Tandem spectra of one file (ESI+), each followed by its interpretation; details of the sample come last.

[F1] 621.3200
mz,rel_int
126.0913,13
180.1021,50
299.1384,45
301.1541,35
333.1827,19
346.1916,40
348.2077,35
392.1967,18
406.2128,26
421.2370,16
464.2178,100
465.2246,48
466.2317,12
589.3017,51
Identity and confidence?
Unassigned. Eluted at 4.0 min.

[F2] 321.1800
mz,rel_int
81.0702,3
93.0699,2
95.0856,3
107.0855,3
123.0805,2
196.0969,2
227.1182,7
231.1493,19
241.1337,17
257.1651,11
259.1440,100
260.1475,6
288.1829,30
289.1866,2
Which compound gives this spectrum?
Tentative composition C17H25N2O4+. (p = 0.53). Eluted at 4.0 min.
Annotated peaks: 227.1182 C14H15N2O+ (C3H10O3 lost) | 231.1493 C14H19N2O+ (C3H6O3 lost) | 241.1337 C15H17N2O+ (C2H8O3 lost) | 257.1651 C16H21N2O+ (CH2O2 + H2O lost) | 259.1440 C15H19N2O2+ (C2H6O2 lost)

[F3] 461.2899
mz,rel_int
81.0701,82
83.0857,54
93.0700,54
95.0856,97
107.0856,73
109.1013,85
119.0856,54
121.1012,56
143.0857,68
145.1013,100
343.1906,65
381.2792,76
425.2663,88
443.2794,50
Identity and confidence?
Tentative composition C27H41O6+. (p = 0.80). Eluted at 4.1 min.
Annotated peaks: 81.0701 C6H9+ | 83.0857 C6H11+ | 93.0700 C7H9+ | 95.0856 C7H11+ | 107.0856 C8H11+ | 109.1013 C8H13+ | 119.0856 C9H11+ | 143.0857 C11H11+ | 145.1013 C11H13+ | 343.1906 C21H27O4+ | 381.2792 C26H37O2+ (CH4O4 lost) | 425.2663 C27H37O4+ (2 H2O lost) | 443.2794 C27H39O5+ (H2O lost)

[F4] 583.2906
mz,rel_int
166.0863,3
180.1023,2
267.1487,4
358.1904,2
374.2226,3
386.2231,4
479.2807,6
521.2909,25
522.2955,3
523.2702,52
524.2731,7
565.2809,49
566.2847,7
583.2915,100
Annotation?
C34H39N4O5+; most likely C34H38N4O5 as [M+H]+. No structure assigned. Class: Tetrapyrroles and derivatives. (p = 0.82). Eluted at 4.1 min.
Annotated peaks: 166.0863 C9H12NO2+ | 180.1023 C10H14NO2+ | 267.1487 C17H19N2O+ | 358.1904 C23H24N3O+ | 374.2226 C24H28N3O+ | 386.2231 C25H28N3O+ | 521.2909 C33H37N4O2+ (CH2O3 lost) | 523.2702 C32H35N4O3+ (C2H4O2 lost) | 565.2809 C34H37N4O4+ (H2O lost) | 583.2915 C34H39N4O5+ (precursor)

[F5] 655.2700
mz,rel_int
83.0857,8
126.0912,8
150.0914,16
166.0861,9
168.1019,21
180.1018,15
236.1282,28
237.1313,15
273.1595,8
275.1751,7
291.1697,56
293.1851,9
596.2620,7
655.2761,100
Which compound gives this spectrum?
Small ions: 83.0857 C6H11+. Eluted at 4.2 min.

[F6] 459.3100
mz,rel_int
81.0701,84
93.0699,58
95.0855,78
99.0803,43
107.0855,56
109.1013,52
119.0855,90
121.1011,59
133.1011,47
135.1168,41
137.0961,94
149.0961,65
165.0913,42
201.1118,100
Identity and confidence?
Tentative composition C28H43O5+. (p = 0.57). Eluted at 4.2 min.
Annotated peaks: 81.0701 C6H9+ | 93.0699 C7H9+ | 95.0855 C7H11+ | 99.0803 C6H11O+ | 107.0855 C8H11+ | 109.1013 C8H13+ | 119.0855 C9H11+ | 137.0961 C9H13O+ | 149.0961 C10H13O+ | 165.0913 C10H13O2+ | 201.1118 C10H17O4+

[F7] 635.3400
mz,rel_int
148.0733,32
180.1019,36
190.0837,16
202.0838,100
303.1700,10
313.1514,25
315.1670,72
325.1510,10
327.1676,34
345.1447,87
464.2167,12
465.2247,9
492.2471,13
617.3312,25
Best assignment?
Tentative composition C33H48N4NaO7+. (p = 0.69). Eluted at 4.2 min.
Annotated peaks: 148.0733 C7H11NNaO+ | 180.1019 C10H14NO2+ | 617.3312 C33H46N4NaO6+ (H2O lost)

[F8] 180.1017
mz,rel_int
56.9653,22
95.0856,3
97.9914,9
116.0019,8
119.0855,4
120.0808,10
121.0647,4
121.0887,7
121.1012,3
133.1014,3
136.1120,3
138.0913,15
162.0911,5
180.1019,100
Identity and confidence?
Composition C10H14NO2+; not identified further. (p = 0.99). Eluted at 4.2 min.
Annotated peaks: 95.0856 C7H11+ (C3H3NO2 lost) | 119.0855 C9H11+ (CH3NO2 lost) | 120.0808 C8H10N+ (C2H4O2 lost) | 121.0647 C8H9O+ (C2H5NO lost) | 136.1120 C9H14N+ (CO2 lost) | 138.0913 C8H12NO+ (C2H2O lost) | 162.0911 C10H12NO+ (H2O lost) | 180.1019 C10H14NO2+ (precursor)

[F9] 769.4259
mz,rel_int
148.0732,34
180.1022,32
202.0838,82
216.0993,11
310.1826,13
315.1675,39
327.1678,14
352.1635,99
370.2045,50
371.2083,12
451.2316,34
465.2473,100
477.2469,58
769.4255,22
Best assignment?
Unassigned. Eluted at 4.3 min.

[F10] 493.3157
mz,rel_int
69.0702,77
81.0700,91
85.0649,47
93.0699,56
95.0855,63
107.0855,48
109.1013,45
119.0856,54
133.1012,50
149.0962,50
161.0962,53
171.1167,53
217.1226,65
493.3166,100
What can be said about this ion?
C28H45O7+; most likely C28H44O7 as [M+H]+. No structure assigned. (p = 0.71). Eluted at 4.3 min.
Annotated peaks: 69.0702 C5H9+ | 81.0700 C6H9+ | 85.0649 C5H9O+ | 93.0699 C7H9+ | 95.0855 C7H11+ | 107.0855 C8H11+ | 109.1013 C8H13+ | 119.0856 C9H11+ | 149.0962 C10H13O+ | 161.0962 C11H13O+ | 171.1167 C13H15+ | 217.1226 C14H17O2+ | 493.3166 C28H45O7+ (precursor)

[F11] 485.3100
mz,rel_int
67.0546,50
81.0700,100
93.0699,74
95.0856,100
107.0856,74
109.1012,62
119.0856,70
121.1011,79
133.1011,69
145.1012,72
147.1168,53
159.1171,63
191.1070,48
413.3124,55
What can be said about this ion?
C26H45O8+; most likely C26H44O8 as [M+H]+. No structure assigned. (p = 0.86). Eluted at 4.3 min.
Annotated peaks: 67.0546 C5H7+ | 81.0700 C6H9+ | 93.0699 C7H9+ | 95.0856 C7H11+ | 107.0856 C8H11+ | 109.1012 C8H13+ | 119.0856 C9H11+ | 145.1012 C11H13+ | 147.1168 C11H15+ | 159.1171 C12H15+ | 191.1070 C12H15O2+

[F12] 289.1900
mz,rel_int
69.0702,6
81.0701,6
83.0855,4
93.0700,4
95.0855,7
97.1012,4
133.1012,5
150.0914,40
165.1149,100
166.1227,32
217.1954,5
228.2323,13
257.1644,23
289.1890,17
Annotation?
Tentative composition C17H25N2O2+. (p = 0.55). Eluted at 4.3 min.
Annotated peaks: 69.0702 C5H9+ | 81.0701 C6H9+ | 83.0855 C6H11+ | 93.0700 C7H9+ | 95.0855 C7H11+ | 97.1012 C7H13+ | 150.0914 C9H12NO+ | 165.1149 C10H15NO+• | 166.1227 C10H16NO+ | 217.1954 C16H25+ (CN2O2 lost) | 257.1644 C16H21N2O+ (CH4O lost) | 289.1890 C17H25N2O2+ (precursor)

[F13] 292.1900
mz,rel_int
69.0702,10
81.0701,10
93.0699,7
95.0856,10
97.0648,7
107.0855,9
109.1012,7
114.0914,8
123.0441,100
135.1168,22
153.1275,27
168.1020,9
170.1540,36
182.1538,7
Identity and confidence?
Tentatively N-[(3,4-dihydroxyphenyl)methyl]-8-methylnon-6-enamide, CC(C)C=CCCCCC(=O)NCc1ccc(O)c(O)c1 (C17H25NO3, [M+H]+). (p = 0.60). Eluted at 4.4 min.
Annotated peaks: 69.0702 C5H9+ | 81.0701 C6H9+ | 93.0699 C7H9+ | 95.0856 C7H11+ | 97.0648 C6H9O+ | 107.0855 C8H11+ | 109.1012 C8H13+ | 114.0914 C6H12NO+ | 123.0441 C7H7O2+ | 153.1275 C10H17O+ | 168.1020 C9H14NO2+ | 170.1540 C10H20NO+ | 182.1538 C11H20NO+
Chance of each structure for C17H25NO3 [M+H]+: 60% N-[(3,4-dihydroxyphenyl)methyl]-8-methylnon-6-enamide, CC(C)C=CCCCCC(=O)NCc1ccc(O)c(O)c1 | 40% none of these

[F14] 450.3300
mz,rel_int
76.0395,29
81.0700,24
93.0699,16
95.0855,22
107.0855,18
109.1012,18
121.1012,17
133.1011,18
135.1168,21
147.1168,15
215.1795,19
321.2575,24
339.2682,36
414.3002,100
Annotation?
Small ions: 147.1168 C11H15+, 109.1012 C8H13+, 107.0855 C8H11+, 95.0855 C7H11+, 93.0699 C7H9+, 81.0700 C6H9+, 76.0395 C2H6NO2+. Eluted at 4.5 min.

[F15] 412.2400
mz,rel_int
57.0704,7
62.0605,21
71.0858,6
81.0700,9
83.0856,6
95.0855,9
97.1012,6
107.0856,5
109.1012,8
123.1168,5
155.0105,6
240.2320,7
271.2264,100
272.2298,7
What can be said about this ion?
Small ions: 123.1168 C9H15+, 109.1012 C8H13+, 97.1012 C7H13+, 95.0855 C7H11+, 83.0856 C6H11+, 81.0700 C6H9+, 71.0858 C5H11+, 62.0605 C2H8NO+, 57.0704 C4H9+. Eluted at 4.5 min.

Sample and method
Species: Homo sapiens
Mass spectrometer: Q Exactive
Extract: ethanol-water (9:1)
Material: feces
Clinical group: healthy
Method: C18 positive ESI, Q Exactive
Study: Amerindians UrbanizationGradient
